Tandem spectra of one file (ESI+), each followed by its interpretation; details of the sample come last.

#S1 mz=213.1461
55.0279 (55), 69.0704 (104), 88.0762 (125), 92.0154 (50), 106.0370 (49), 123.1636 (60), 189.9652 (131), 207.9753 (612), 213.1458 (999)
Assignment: No confident formula. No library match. RT 359 s.

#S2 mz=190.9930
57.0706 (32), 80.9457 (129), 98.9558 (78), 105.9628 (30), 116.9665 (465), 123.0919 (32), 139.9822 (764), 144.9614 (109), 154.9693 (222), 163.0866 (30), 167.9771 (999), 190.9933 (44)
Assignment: Likely inorganic or metal-containing ion. (p = 0.80). RT 359 s.

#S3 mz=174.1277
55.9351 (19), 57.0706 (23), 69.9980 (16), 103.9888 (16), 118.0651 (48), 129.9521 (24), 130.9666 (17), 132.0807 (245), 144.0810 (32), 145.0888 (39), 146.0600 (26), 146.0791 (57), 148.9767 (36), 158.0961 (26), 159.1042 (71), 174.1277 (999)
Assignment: Likely 2,2,4-Trimethyl-1,2-dihydroquinoline, CC1=CC(C)(C)Nc2ccccc21 (C12H15N, [M+H]+). Class: Quinolines and derivatives. (p = 0.88). RT 360 s.
Peak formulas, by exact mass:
- m/z 174.1277 C12H16N+ precursor
- m/z 159.1042 C11H13N+•
- m/z 158.0961 C11H12N+ (loss of CH4)
- m/z 145.0888 C10H11N+•
- m/z 144.0810 C10H10N+ (loss of C2H6)
- m/z 132.0807 C9H10N+ (loss of C3H6)
- m/z 118.0651 C8H8N+ (loss of C4H8)
- m/z 57.0706 C4H9+ (loss of C8H7N)
Ranked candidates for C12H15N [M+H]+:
- 2,2,4-Trimethyl-1,2-dihydroquinoline, CC1=CC(C)(C)Nc2ccccc21: 88%
- not listed: 12%

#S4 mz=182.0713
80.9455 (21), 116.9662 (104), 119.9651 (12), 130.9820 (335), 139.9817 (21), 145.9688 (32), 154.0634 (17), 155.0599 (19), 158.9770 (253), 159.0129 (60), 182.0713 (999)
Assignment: Likely inorganic or metal-containing ion. (p = 0.80). RT 360 s.

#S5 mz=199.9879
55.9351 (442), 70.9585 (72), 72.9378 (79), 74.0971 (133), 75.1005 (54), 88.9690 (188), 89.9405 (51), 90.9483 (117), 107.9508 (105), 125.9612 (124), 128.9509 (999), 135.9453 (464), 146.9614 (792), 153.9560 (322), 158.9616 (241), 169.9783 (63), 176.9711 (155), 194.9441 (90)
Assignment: Likely inorganic or metal-containing ion. (p = 0.80). RT 361 s.

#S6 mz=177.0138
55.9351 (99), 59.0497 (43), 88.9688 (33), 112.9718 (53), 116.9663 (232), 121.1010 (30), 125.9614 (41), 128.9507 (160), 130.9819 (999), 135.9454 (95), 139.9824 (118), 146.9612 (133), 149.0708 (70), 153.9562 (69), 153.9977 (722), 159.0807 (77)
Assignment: Likely inorganic or metal-containing ion. (p = 0.80). RT 362 s.

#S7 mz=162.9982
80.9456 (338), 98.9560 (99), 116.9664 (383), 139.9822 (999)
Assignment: Likely inorganic or metal-containing ion. (p = 0.80). RT 364 s.

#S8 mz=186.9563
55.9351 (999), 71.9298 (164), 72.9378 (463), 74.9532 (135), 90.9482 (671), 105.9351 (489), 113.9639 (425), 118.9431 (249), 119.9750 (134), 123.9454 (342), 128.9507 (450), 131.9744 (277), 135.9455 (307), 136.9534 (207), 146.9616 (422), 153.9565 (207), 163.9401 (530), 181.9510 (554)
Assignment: Likely inorganic or metal-containing ion. (p = 0.80). RT 364 s.

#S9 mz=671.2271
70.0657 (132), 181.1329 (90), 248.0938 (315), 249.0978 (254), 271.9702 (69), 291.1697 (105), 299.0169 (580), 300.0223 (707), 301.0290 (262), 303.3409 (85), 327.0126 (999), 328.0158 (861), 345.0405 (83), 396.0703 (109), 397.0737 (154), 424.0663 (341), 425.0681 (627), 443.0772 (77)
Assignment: [M+H]+ of C32H40BrN5O6; a weak lead is CC(C)CC1C(=O)N2CCCC2C2(OO)OC(NC(=O)C3C=C4c5cccc6[nH]c(Br)c(c56)CC4N(C)C3)(C(C)C)C(=O)N12 or something close to it. Class: Ergoline and derivatives. The selected precursor is its M+1 isotope peak. (p = 0.50). RT 366 s.

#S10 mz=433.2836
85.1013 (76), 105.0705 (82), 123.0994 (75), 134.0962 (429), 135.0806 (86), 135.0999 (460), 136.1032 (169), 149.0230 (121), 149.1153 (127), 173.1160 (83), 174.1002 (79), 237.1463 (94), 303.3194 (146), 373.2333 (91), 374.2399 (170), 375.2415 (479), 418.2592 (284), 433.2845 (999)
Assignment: Fragments with one fitting formula: 149.0230 C8H5O3+, 135.0806 C9H11O+, 134.0962 C9H12N+, 105.0705 C8H9+, 85.1013 C6H13+. Often a marker: 149.0230 (phthalate); isomers are possible. No confident formula. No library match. RT 371 s.

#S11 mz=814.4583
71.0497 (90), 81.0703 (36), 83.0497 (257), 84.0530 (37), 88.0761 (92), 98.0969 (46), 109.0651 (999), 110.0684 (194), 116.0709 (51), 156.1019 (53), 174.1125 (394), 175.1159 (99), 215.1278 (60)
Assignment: Likely formula C41H67NO15 ([M+H]+, ion C41H68NO15+). Class: Carboxylic acids and derivatives. (p = 0.99). RT 374 s.
Peak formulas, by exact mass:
- m/z 215.1278 C11H19O4+
- m/z 174.1125 C8H16NO3+
- m/z 156.1019 C8H14NO2+
- m/z 116.0709 C5H10NO2+
- m/z 109.0651 C7H9O+
- m/z 98.0969 C6H12N+
- m/z 88.0761 C4H10NO+
- m/z 83.0497 C5H7O+
- m/z 71.0497 C4H7O+
Ranked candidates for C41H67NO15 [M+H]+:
- Leucomycin V, 3-acetate 4B-butanoate, CCCC(=O)OC1C(C)OC(OC2C(C)OC(OC3C(CC=O)CC(C)C(O)C=CC=CCC(C)OC(=O)CC(OC(C)=O)C3OC)C(O)C2N(C)C)CC1(C)O: 19%
- midecamycin, CCC(=O)OC1CC(=O)OC(C)CC=CC=CC(O)C(C)CC(CC=O)C(OC2OC(C)C(OC3CC(C)(O)C(OC(=O)CC)C(C)O3)C(N(C)C)C2O)C1OC: 13%
- CCCC(=O)OC1C(C)OC(OC2C(C)OC(OC3C(CC=O)CC(C)C(OC(C)=O)C=CC=CCC(C)OC(=O)CC(O)C3OC)C(O)C2N(C)C)CC1(C)O: 7%
- COC1C(OC(C)=O)CC(=O)OC(C)CC=CC=CC(O)C(C)CC(CC=O)C1OC1OC(C)C(OC2CC(C)(O)C(OC(=O)C(C)C)C(C)O2)C(N(C)C)C1O (in silico): 7%
- CCCC(=O)OC1(C)CC(OC2C(C)OC(OC3C(CC=O)CC(C)C(O)C=CC=CCC(C)OC(=O)CC(OC(C)=O)C3OC)C(O)C2N(C)C)OC(C)C1O: 6%
- not listed: 48%

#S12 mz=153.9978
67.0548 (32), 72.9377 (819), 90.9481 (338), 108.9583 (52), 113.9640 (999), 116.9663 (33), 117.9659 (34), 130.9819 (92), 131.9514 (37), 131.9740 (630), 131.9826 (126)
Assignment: Likely inorganic or metal-containing ion. (p = 0.80). RT 376 s.

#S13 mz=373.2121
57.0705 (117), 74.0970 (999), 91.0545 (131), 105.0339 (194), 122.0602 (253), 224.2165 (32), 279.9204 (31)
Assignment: Best ion formula, uncertain: C21H29N2O4+. (p = 0.60). RT 377 s.
Peak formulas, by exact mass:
- m/z 122.0602 C7H8NO+
- m/z 105.0339 C7H5O+
- m/z 91.0545 C7H7+
- m/z 74.0970 C4H12N+
- m/z 57.0705 C4H9+

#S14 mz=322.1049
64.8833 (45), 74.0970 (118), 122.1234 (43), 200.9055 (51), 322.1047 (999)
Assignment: Composition C17H17NNaO4+; not identified further. Another ion of the same compound would help confirm this. RT 377 s.

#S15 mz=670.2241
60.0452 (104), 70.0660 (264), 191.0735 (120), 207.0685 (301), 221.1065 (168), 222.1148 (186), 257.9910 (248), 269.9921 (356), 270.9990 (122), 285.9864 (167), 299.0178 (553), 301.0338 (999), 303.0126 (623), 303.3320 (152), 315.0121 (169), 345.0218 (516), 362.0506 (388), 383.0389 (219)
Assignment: [M+H]+ of C32H40BrN5O6; a weak lead is CC(C)CC1C(=O)N2CCCC2C2(O)OC(NC(=O)C3C=C4c5cccc6[nH]c(Br)c(c56)CC4[N+](C)([O-])C3)(C(C)C)C(=O)N12 or something close to it. Class: Ergoline and derivatives. (p = 0.52). RT 379 s.
Peak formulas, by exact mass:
- m/z 383.0389 C19H16BrN2O2+
- m/z 362.0506 C16H17BrN3O2+
- m/z 315.0121 C13H10BrN5+•
- m/z 303.0126 C14H12BrN2O+
- m/z 301.0338 C15H14BrN2+
- m/z 299.0178 C15H12BrN2+
- m/z 285.9864 C14H9BrNO+
- m/z 269.9921 C14H9BrN+
- m/z 222.1148 C15H14N2+•
- m/z 207.0685 C14H9NO+•
- m/z 191.0735 C14H9N+•
- m/z 70.0660 C4H8N+
- m/z 60.0452 C2H6NO+
Ranked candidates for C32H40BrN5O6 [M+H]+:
- CC(C)CC1C(=O)N2CCCC2C2(O)OC(NC(=O)C3C=C4c5cccc6[nH]c(Br)c(c56)CC4[N+](C)([O-])C3)(C(C)C)C(=O)N12: 23%
- CCC(C)C1C(=O)N2CCCC2C2(O)OC(NC(=O)C3C=C4c5cccc6[nH]c(Br)c(c56)CC4[N+](C)([O-])C3)(C(C)C)C(=O)N12 (in silico): 5%
- CC(C)CC1C(=O)N2CCCC2C2(O)OC(NC(=O)C3(O)C=C4c5cccc6[nH]c(Br)c(c56)CC4N(C)C3)(C(C)C)C(=O)N12: 5%
- not listed: 67%

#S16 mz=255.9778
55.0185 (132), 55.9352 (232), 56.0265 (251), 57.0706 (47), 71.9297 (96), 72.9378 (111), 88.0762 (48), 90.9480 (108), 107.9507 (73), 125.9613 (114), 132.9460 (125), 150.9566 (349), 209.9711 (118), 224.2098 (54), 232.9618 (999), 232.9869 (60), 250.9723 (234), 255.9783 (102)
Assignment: Likely inorganic or metal-containing ion. (p = 0.80). RT 383 s.

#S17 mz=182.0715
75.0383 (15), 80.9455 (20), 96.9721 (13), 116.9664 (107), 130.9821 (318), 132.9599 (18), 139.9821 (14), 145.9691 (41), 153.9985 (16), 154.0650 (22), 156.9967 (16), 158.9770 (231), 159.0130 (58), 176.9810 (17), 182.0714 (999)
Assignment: Likely inorganic or metal-containing ion. (p = 0.80). RT 383 s.

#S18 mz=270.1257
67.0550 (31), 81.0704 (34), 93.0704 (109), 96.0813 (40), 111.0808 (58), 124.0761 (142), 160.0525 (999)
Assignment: Likely formula C14H20ClNO2 ([M+H]+, ion C14H21ClNO2+). (p = 0.72). RT 384 s.
Peak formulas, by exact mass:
- m/z 160.0525 C7H11ClNO+ (loss of C7H10O)
- m/z 124.0761 C7H10NO+ (loss of C7H11ClO)
- m/z 111.0808 C7H11O+ (loss of C7H10ClNO)
- m/z 93.0704 C7H9+ (loss of C7H12ClNO2)
Ranked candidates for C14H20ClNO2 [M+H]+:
- CC1=C(CCCl)C(=O)NC1C(O)C1C=CCCC1: 34%
- not listed: 66%

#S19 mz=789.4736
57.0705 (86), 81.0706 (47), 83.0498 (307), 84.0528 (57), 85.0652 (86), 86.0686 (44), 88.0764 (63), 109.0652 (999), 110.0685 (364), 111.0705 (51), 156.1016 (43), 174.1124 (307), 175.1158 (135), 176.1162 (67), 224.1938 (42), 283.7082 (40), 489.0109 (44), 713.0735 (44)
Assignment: Best ion formula, uncertain: C39H69N2O14+. Another ion of the same compound would help confirm this. (p = 0.73). RT 384 s.
Peak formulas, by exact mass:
- m/z 174.1124 C8H16NO3+
- m/z 156.1016 C8H14NO2+
- m/z 109.0652 C7H9O+
- m/z 88.0764 C4H10NO+
- m/z 85.0652 C5H9O+
- m/z 83.0498 C5H7O+
- m/z 81.0706 C6H9+
- m/z 57.0705 C4H9+

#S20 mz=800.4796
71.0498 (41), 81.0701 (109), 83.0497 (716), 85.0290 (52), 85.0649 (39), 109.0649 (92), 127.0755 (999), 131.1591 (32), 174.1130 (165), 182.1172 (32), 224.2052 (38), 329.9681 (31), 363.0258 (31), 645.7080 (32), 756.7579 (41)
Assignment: [M+H]+ of C41H69NO14; a weak lead is CCCCCC(=O)OC1(C)CC(OC2C(C)OC(OC3C(CC=O)CC(C)C(O)C=CC=CCC(C)OC(=O)CC(O)C3OC)C(O)C2N(C)C)OC(C)C1O or something close to it. (p = 0.52). RT 385 s.
Peak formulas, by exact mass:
- m/z 174.1130 C8H16NO3+
- m/z 127.0755 C7H11O2+
- m/z 109.0649 C7H9O+
- m/z 85.0290 C4H5O2+
- m/z 83.0497 C5H7O+
- m/z 81.0701 C6H9+
- m/z 71.0498 C4H7O+
Ranked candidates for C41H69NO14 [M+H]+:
- Leucomycin A13, CCCCCC(=O)OC1C(C)OC(OC2C(C)OC(OC3C(CC=O)CC(C)C(O)C=CC=CCC(C)OC(=O)CC(O)C3OC)C(O)C2N(C)C)CC1(C)O: 19%
- CCC(=O)OC1CC(=O)OC(C)CC=CC=CC(O)C(C)CC(CC)C(OC2OC(C)C(OC3CC(C)(O)C(OC(=O)CC)C(C)O3)C(N(C)C)C2O)C1OC: 6%
- CCCCCC(=O)OC1(C)CC(OC2C(C)OC(OC3C(CC=O)CC(C)C(O)C=CC=CCC(C)OC(=O)CC(O)C3OC)C(O)C2N(C)C)OC(C)C1O: 3%
- not listed: 72%

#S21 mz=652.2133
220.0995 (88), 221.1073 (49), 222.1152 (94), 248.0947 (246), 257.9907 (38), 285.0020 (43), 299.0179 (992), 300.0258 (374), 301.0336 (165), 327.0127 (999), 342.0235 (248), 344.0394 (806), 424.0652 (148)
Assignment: Likely formula C32H38BrN5O5 ([M+H]+, ion C32H39BrN5O5+). (p = 0.77). RT 386 s.
Peak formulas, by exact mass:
- m/z 424.0652 C21H19BrN3O2+
- m/z 344.0394 C16H15BrN3O+
- m/z 342.0235 C16H13BrN3O+
- m/z 327.0127 C16H12BrN2O+
- m/z 301.0336 C15H14BrN2+
- m/z 300.0258 C15H13BrN2+•
- m/z 299.0179 C15H12BrN2+
- m/z 285.0020 C14H10BrN2+
- m/z 248.0947 C16H12N2O+•
- m/z 221.1073 C15H13N2+
Ranked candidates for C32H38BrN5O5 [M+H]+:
- CC(C)CC1C(=O)N2CCCC2C2(O)OC(NC(=O)C3=CN(C)C4Cc5c(Br)[nH]c6cccc(c56)C4=C3)(C(C)C)C(=O)N12 (in silico): 7%
- CCC(C)C1C(=O)N2CCCC2C2(O)OC(NC(=O)C3=CN(C)C4Cc5c(Br)[nH]c6cccc(c56)C4=C3)(C(C)C)C(=O)N12 (in silico): 3%
- not listed: 90%

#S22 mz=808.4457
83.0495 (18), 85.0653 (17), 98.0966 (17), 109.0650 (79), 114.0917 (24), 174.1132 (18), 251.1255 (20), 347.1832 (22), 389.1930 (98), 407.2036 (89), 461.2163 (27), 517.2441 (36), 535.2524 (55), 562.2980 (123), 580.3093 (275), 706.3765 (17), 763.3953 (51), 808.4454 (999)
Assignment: Likely Turimycin H-5, COC1C(O)CC(=O)OC(C)CC=CC=CC(O)C(C)CC(CC=O)C1OC1OC(C)C(OC2CC(C)(O)C(OC(=O)CC(C)C)C(C)O2)C(N(C)C)C1O (C40H67NO14, [M+Na]+). (p = 0.75). RT 386 s.
Peak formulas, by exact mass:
- m/z 808.4454 C40H67NNaO14+ precursor
- m/z 706.3765 C35H57NNaO12+ (loss of C5H10O2)
- m/z 580.3093 C28H47NNaO10+
- m/z 562.2980 C28H45NNaO9+
- m/z 535.2524 C26H40NaO10+
- m/z 407.2036 C20H32NaO7+
- m/z 389.1930 C20H30NaO6+
- m/z 347.1832 C18H28NaO5+
- m/z 251.1255 C12H20NaO4+
- m/z 174.1132 C8H16NO3+
- m/z 114.0917 C6H12NO+
- m/z 109.0650 C7H9O+
- m/z 98.0966 C6H12N+
- m/z 85.0653 C5H9O+
- m/z 83.0495 C5H7O+
Ranked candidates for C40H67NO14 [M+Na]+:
- Turimycin H-5, COC1C(O)CC(=O)OC(C)CC=CC=CC(O)C(C)CC(CC=O)C1OC1OC(C)C(OC2CC(C)(O)C(OC(=O)CC(C)C)C(C)O2)C(N(C)C)C1O: 75%
- CCCCC(=O)OC1C(C)OC(OC2C(C)OC(OC3C(CC=O)CC(C)C(O)C=CC=CCC(C)OC(=O)CC(O)C3OC)C(O)C2N(C)C)CC1(C)O: 6%
- not listed: 19%

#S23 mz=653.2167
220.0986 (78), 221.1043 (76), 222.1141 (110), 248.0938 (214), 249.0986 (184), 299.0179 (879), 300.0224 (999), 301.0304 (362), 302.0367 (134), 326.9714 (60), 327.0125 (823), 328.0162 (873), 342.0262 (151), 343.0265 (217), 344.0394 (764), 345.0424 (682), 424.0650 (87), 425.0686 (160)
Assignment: Likely formula C32H38BrN5O5 ([M+H]+, ion C32H39BrN5O5+). The selected precursor is its M+1 isotope peak. (p = 0.71). RT 386 s.

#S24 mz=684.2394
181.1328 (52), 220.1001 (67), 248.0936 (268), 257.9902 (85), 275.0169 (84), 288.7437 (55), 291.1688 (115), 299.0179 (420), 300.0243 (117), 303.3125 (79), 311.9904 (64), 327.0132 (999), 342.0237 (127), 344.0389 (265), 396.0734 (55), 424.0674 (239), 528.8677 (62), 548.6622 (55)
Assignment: Likely formula C33H42BrN5O6 ([M+H]+, ion C33H43BrN5O6+). Class: Ergoline and derivatives. (p = 0.89). RT 387 s.
Peak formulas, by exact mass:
- m/z 424.0674 C23H21BrO3+•
- m/z 344.0389 C16H15BrN3O+
- m/z 342.0237 C16H13BrN3O+
- m/z 327.0132 C16H12BrN2O+
- m/z 300.0243 C12H15BrNO3+
- m/z 299.0179 C15H12BrN2+
- m/z 291.1688 C15H32Br+
- m/z 248.0936 C14H10N5+

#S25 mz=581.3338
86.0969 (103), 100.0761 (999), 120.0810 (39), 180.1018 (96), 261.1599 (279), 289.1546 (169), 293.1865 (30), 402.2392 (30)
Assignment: Likely COC(=O)C(Cc1ccccc1)NC(=O)C(CC(C)C)NC(=O)C(CCc1ccccc1)NC(=O)CN1CCOCC1 or a close isomer (C32H44N4O6, [M+H]+). Class: Carboxylic acids and derivatives. (p = 0.75). RT 388 s.
Peak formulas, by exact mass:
- m/z 289.1546 C16H21N2O3+
- m/z 261.1599 C15H21N2O2+
- m/z 180.1018 C10H14NO2+
- m/z 100.0761 C5H10NO+
- m/z 86.0969 C5H12N+
Ranked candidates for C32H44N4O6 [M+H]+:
- COC(=O)C(Cc1ccccc1)NC(=O)C(CC(C)C)NC(=O)C(CCc1ccccc1)NC(=O)CN1CCOCC1: 75%
- not listed: 25%

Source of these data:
MS platform: Q Exactive HF
Preparation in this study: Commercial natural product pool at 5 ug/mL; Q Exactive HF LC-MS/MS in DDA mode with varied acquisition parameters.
Sample metadata: material: commercial natural products pool; dose: 5 ug/mL; method: DDA, isotope exclusion off
Title: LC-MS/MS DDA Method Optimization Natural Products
